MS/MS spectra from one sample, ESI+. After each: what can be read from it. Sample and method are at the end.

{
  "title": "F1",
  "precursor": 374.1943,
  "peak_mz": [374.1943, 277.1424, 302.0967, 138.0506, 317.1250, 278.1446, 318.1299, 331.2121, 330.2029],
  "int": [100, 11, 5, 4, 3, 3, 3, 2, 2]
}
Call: Ion formula C19H29NNaO5+; adduct and structure open. Another ion of the same compound would help confirm this. Observed at 321 s.

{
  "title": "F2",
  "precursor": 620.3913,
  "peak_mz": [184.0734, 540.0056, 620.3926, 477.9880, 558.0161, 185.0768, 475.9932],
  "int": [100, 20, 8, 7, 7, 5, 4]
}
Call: Ion formula probably C31H59NO9P+. Observed at 452 s.

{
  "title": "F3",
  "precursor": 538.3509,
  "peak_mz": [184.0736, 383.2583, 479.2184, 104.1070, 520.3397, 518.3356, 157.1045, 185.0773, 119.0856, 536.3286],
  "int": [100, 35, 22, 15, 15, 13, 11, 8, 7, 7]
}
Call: A weak lead: LPC 18:1;O, C26H52NO8P, [M+H]+. Observed at 365 s.
Annotated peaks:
  104.1070: C5H14NO+
  119.0856: C9H11+
  520.3397: C26H51NO7P+ (H2O lost)

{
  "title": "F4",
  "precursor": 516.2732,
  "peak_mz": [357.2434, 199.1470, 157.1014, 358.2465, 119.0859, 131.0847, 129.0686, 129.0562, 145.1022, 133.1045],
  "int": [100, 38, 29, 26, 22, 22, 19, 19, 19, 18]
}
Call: By mass alone: 157.1014 C12H13+, 119.0859 C9H11+. Observed at 338 s.

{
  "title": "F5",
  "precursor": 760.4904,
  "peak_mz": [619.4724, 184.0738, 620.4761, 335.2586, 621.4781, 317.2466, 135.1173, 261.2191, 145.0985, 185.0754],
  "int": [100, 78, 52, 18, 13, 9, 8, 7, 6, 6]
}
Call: Ion formula C43H71NO8P+; adduct and structure open. Observed at 528 s.

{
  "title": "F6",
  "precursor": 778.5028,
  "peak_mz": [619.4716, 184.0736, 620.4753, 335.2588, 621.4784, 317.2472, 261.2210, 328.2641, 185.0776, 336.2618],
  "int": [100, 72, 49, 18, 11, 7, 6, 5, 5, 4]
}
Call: Ion C43H73NO9P+, likely [M+H]+ of C43H72NO9P; structure open. Observed at 527 s.
Annotated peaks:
  261.2210: C18H29O+
  317.2472: C21H33O2+
  328.2641: C22H34NO+
  335.2588: C21H35O3+

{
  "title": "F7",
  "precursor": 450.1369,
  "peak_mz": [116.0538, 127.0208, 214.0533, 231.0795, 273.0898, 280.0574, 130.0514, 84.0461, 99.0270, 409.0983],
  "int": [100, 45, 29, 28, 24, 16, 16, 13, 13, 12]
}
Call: Tentatively CC=CSCC(NC(=O)CCC(N)C(=O)O)C(=O)NC(CS(=O)C=CC)C(=O)O or a related isomer (C17H27N3O7S2, [M+H]+). Class: Carboxylic acids and derivatives. Observed at 166 s.
Annotated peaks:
  99.0270: C5H7S+
  116.0538: C5H10NS+
  127.0208: C6H7OS+
  214.0533: C9H12NO3S+
  409.0983: C14H23N3O7S2+•

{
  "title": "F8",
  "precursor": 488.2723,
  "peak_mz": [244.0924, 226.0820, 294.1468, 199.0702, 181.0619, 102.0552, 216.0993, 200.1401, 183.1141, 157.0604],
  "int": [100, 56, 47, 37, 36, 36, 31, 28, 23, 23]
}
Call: Ion C21H38N5O8+, likely [M+H]+ of C21H37N5O8; structure open. Class: Polypeptides. Observed at 218 s.
Structure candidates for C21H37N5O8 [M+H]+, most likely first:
  CC(C)CC(NC(=O)C(CC(C)C)NC(=O)C(CC(N)=O)NC(=O)C(N)CCC(=O)O)C(=O)O (in silico) 0.06
  CCC(C)C(NC(=O)C(CC(N)=O)NC(=O)C(N)CCC(=O)O)C(=O)NC(CC(C)C)C(=O)O (in silico) 0.05
  CCC(C)C(NC(=O)C(CC(C)C)NC(=O)C(CC(N)=O)NC(=O)C(N)CCC(=O)O)C(=O)O (in silico) 0.03
  none of these 0.86
Annotated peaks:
  102.0552: C4H8NO2+
  157.0604: C6H9N2O3+
  181.0619: C8H9N2O3+
  183.1141: C9H15N2O2+
  199.0702: C6H9N5O3+•
  200.1401: C9H18N3O2+
  226.0820: C9H12N3O4+
  294.1468: C16H22O5+•

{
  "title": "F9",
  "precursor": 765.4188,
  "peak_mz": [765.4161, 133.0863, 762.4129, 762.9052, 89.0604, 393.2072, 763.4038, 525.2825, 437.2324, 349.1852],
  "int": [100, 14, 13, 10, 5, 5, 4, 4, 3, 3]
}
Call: By mass alone: 133.0863 C6H13O3+, 89.0604 C4H9O2+. Observed at 273 s.

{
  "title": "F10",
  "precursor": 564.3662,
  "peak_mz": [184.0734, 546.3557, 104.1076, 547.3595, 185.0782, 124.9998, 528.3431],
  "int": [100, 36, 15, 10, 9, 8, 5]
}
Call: Likely the lipid PC 20:1 (C28H54NO8P, [M+H]+). Observed at 374 s.
Annotated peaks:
  104.1076: C5H14NO+
  124.9998: C2H6O4P+
  546.3557: C28H53NO7P+ (H2O lost)

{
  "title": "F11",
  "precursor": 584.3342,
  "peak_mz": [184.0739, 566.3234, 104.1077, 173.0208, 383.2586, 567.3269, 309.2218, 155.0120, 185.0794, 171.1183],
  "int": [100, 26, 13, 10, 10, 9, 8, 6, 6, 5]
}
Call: A weak lead: PC 22:5, C30H50NO8P, [M+H]+. Observed at 353 s.
Annotated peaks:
  104.1077: C5H14NO+
  173.0208: C3H10O6P+
  309.2218: C22H29O+
  383.2586: C25H35O3+

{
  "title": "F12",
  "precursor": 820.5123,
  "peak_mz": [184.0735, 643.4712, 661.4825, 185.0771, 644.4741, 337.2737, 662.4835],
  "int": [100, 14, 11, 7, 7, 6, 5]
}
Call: Likely the lipid PE 40:8;O2 (C45H74NO10P, [M+H]+). Observed at 501 s.
Annotated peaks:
  337.2737: C21H37O3+
  643.4712: C36H68O7P+ (C9H7NO3 lost)

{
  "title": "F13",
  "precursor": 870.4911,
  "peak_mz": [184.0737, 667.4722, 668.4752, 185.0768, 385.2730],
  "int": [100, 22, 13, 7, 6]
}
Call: Ion formula probably C48H73NO11P+. Class: Glycerophospholipids. Observed at 524 s.
Annotated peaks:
  385.2730: C18H42O6P+

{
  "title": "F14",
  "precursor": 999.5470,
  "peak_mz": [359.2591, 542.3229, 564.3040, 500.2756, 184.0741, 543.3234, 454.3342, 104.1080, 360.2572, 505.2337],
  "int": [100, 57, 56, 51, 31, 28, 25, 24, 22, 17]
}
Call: A weak lead: LPE 20:5, C25H42NO7P, [2M+H]+. Another ion of the same compound would help confirm this. Observed at 393 s.
Annotated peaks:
  104.1080: C5H14NO+
  360.2572: C25H32N2+•

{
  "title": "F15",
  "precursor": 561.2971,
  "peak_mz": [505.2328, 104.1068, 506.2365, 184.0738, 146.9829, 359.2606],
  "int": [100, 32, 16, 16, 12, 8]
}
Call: By mass alone: 104.1068 C5H14NO+. Formula candidates: C33H41N2O6+ (63% of fragment height). Observed at 394 s.

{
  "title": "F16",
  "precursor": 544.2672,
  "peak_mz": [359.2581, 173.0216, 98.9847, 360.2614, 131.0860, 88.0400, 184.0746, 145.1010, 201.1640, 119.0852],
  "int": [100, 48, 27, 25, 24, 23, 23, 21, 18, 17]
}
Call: A weak lead: LPS 20:5, C26H42NO9P, [M+H]+. Observed at 385 s.
Annotated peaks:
  88.0400: C3H6NO2+
  98.9847: H4O4P+
  119.0852: C9H11+
  131.0860: C10H11+
  145.1010: C11H13+
  173.0216: C3H10O6P+
  201.1640: C15H21+
  359.2581: C23H35O3+ (C3H8NO6P lost)

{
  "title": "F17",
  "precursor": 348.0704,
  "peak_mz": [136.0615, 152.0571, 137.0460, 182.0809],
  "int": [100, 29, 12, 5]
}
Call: [M+H]+ of C10H14N5O7P; probably 3'-AMP, Nc1ncnc2c1ncn2C1OC(CO)C(OP(=O)(O)O)C1O or a near isomer. Class: Purine nucleotides. Observed at 20 s.
Structure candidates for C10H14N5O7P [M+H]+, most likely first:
  3'-AMP, Nc1ncnc2c1ncn2C1OC(CO)C(OP(=O)(O)O)C1O 0.42
  2'-Adenylic acid, Nc1ncnc2c1ncn2C1OC(CO)C(O)C1OP(=O)(O)O 0.14
  adenosine 5'-monophosphate, Nc1ncnc2c1ncn2C1OC(COP(=O)(O)O)C(O)C1O 0.05
  none of these 0.39
Annotated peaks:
  137.0460: C5H5N4O+
  152.0571: C5H6N5O+ (C5H9O6P lost)

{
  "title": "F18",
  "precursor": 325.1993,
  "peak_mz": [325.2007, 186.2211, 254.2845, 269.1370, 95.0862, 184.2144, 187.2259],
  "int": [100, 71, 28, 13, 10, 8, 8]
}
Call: Neutral losses: C4H8 to 269.1370. By mass alone: 95.0862 C7H11+. Observed at 476 s.

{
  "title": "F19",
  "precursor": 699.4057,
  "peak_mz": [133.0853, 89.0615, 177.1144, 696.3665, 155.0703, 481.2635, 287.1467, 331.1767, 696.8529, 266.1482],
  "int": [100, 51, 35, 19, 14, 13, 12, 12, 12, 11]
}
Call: By mass alone: 155.0703 C8H11O3+. Observed at 270 s.

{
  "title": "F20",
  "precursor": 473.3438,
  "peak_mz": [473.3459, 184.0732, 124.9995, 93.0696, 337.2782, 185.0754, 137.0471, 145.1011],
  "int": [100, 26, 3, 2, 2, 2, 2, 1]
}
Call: By mass alone: 145.1011 C11H13+, 93.0696 C7H9+. Observed at 473 s.

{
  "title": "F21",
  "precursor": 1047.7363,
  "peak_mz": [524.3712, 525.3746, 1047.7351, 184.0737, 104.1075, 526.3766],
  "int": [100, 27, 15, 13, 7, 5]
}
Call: Ion formula C52H109N2O14P2+; adduct and structure open. Much of the strong signal is not assigned to this ion. Observed at 460 s.

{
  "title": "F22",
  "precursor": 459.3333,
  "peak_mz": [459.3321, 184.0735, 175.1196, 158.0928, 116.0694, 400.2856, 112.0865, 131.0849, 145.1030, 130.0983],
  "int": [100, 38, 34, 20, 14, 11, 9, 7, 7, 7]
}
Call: By mass alone: 158.0928 C6H12N3O2+. Observed at 388 s.

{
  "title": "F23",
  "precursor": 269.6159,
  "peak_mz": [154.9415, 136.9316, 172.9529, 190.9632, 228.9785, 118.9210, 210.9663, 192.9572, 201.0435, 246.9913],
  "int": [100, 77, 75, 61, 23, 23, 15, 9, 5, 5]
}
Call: Likely inorganic or metal-containing ion. Observed at 386 s.

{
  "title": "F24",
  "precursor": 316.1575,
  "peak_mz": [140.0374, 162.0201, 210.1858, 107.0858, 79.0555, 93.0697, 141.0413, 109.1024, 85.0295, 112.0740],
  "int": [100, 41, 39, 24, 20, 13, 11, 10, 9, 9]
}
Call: Ion formula probably C15H26NO4S+. This scan alone may not settle the call. Observed at 303 s.
Annotated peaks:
  85.0295: C4H5O2+
  93.0697: C7H9+
  107.0858: C8H11+
  109.1024: C8H13+
  140.0374: C3H10NO3S+ (C12H16O lost)
  210.1858: C13H24NO+ (C2H2O3S lost)

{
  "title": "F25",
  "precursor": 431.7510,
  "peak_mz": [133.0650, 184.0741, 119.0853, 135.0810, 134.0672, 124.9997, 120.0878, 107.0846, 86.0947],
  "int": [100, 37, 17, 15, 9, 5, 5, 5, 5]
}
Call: By mass alone: 135.0810 C9H11O+, 119.0853 C9H11+. Observed at 376 s.

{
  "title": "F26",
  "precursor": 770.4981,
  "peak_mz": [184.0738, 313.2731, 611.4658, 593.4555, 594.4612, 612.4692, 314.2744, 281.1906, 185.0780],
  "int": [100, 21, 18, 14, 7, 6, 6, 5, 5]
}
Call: Likely the lipid PS 35:4 (C41H72NO10P, [M+H]+). Observed at 507 s.
Annotated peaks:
  281.1906: C20H25O+
  593.4555: C32H66O7P+ (C9H7NO3 lost)
  611.4658: C32H68O8P+ (C9H5NO2 lost)

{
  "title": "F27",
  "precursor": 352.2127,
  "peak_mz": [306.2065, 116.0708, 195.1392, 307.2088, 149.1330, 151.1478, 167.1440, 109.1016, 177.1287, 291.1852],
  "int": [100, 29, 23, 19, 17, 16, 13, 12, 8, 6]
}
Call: Ion C19H30NO5+, likely [M+H]+ of C19H29NO5; structure open. Class: Carboxylic acids and derivatives. Observed at 321 s.
Annotated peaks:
  109.1016: C8H13+
  116.0708: C5H10NO2+
  149.1330: C11H17+
  151.1478: C11H19+
  167.1440: C11H19O+ (C8H11NO4 lost)
  177.1287: C12H17O+ (C7H13NO4 lost)
  195.1392: C12H19O2+ (C7H11NO3 lost)
  306.2065: C18H28NO3+ (CH2O2 lost)

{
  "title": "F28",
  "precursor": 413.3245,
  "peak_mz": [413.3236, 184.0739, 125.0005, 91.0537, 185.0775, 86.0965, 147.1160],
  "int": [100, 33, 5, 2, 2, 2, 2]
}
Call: By mass alone: 86.0965 C5H12N+. Formula candidates: C22H46NaO5+ (58% of fragment height). Observed at 519 s.

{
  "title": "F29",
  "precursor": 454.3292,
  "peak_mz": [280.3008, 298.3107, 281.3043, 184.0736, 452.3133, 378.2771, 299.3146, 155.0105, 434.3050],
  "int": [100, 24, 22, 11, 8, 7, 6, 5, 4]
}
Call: Likely the lipid LPE O-17:0 (C22H48NO6P, [M+H]+). Observed at 448 s.
Annotated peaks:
  155.0105: C3H8O5P+
  280.3008: C19H38N+ (C3H11O6P lost)
  298.3107: C19H40NO+ (C3H9O5P lost)
  378.2771: C19H41NO4P+ (C3H8O2 lost)

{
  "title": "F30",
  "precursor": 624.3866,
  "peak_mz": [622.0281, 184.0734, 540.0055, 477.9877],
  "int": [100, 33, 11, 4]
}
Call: Ion formula probably C30H59NO10P+. Much of the strong signal is not assigned to this ion. Observed at 467 s.

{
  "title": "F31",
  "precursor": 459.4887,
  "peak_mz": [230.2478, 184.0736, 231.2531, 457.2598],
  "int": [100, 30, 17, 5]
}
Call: Ion formula probably C28H63N2O2+. Observed at 371 s.
Annotated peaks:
  230.2478: C14H32NO+

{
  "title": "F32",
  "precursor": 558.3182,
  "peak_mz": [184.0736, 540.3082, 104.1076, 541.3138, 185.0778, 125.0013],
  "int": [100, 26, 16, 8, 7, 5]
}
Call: Ion C28H49NO8P+, likely [M+H]+ of C28H48NO8P; structure open. Class: Glycerophospholipids. Observed at 340 s.
Annotated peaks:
  104.1076: C5H14NO+
  540.3082: C28H47NO7P+ (H2O lost)

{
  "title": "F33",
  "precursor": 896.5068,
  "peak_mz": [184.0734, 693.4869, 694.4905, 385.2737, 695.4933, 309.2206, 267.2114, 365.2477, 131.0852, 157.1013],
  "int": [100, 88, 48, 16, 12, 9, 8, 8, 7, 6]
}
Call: By mass alone: 157.1013 C12H13+. Observed at 537 s.

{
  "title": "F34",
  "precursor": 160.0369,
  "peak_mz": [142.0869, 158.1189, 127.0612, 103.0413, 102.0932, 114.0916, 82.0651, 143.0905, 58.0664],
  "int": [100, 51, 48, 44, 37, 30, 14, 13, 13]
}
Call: Ion formula C7H7NNaO2+; adduct and structure open. Another ion of the same compound would help confirm this. Observed at 17 s.

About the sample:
Source given for the study: food metagenome
Mass spectrometer: maXis
Extract: ethanol-water (19:1)
Setting: solid material, frozen
Material: Shrimp_cooked_NS_as_to_cooking_method
Method: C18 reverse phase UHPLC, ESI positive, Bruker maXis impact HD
Dataset: GFOP - Food - Beverage - Data set 1
